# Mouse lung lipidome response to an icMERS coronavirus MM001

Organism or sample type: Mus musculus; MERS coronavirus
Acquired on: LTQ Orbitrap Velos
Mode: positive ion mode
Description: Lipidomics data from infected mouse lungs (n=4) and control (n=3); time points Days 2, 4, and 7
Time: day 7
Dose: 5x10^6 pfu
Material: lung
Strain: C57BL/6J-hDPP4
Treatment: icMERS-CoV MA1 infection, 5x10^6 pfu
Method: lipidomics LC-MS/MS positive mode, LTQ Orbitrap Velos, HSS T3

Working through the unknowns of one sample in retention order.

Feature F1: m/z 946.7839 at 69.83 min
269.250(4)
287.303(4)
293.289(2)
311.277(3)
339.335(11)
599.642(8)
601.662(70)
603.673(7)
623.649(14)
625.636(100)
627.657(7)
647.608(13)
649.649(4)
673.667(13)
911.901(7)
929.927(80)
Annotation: Best ion formula, uncertain: C61H104NO6+. Class: Glycerolipids.
Peak assignments: 673.667 C49H85+; 649.649 C43H85O3+; 623.649 C45H83+; 601.662 C43H85+

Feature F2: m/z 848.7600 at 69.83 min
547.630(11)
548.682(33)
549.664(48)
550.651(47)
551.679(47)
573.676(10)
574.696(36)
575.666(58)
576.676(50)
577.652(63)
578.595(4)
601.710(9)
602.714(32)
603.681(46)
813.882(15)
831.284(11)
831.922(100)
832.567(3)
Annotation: Best ion formula, uncertain: C53H100NO6+. The selected precursor is its M+2 isotope peak.

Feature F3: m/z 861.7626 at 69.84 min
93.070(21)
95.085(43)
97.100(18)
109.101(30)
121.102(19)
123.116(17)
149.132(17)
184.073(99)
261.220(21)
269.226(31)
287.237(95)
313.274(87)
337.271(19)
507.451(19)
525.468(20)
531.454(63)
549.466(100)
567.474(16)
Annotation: Small ions: 121.102 C9H13+, 109.101 C8H13+, 97.100 C7H13+, 95.085 C7H11+, 93.070 C7H9+.
